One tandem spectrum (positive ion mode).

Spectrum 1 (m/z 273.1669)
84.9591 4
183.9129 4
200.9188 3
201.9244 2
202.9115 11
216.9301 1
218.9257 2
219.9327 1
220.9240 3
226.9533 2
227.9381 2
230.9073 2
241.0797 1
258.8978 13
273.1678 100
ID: Composition C12H26NaO5+; not identified further. This ion alone may not settle the call. It comes off at 592 s.

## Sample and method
Source: Mus musculus
Acquired on: Q Exactive HF
Study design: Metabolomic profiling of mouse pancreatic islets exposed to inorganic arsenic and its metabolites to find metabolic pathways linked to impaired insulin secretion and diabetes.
Material: pancreatic islets
Data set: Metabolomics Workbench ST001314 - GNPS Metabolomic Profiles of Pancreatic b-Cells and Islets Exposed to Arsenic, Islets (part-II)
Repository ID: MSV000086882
